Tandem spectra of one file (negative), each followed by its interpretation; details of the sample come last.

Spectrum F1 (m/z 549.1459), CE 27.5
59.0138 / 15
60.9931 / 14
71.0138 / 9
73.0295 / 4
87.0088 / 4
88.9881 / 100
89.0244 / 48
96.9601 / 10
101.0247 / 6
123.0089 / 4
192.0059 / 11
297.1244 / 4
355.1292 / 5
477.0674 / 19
Peaks explained: 101.0247 C4H5O3-, 89.0244 C3H5O3-, 88.9881 C2HO4-, 71.0138 C3H3O2-, 60.9931 CHO3-, 59.0138 C2H3O2-. Ion formula probably C22H29O16-. (p = 0.84).

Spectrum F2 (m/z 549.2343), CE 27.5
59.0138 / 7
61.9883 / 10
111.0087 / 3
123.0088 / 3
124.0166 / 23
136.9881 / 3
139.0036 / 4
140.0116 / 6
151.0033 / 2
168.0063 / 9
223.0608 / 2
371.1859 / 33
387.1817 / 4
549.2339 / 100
Peaks explained: 371.1859 C22H27O5-, 59.0138 C2H3O2-. Ion formula probably C28H37O11-. (p = 0.82).

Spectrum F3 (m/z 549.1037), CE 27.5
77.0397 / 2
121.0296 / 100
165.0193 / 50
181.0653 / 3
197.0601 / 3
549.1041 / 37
Tentatively O=C(O)c1ccc(C(=O)OCCOC(=O)c2ccc(C(=O)OCCOC(=O)c3ccc(C(=O)O)cc3)cc2)cc1 or a related isomer (C28H22O12, [M-H]-). (p = 0.50).
Structure candidates for C28H22O12 [M-H]-, most likely first: O=C(O)c1ccc(C(=O)OCCOC(=O)c2ccc(C(=O)OCCOC(=O)c3ccc(C(=O)O)cc3)cc2)cc1 (0.38); none of these (0.62)

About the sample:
Organism listed for the study: Ardisia japonica
Mass spectrometer: Q Exactive
Study: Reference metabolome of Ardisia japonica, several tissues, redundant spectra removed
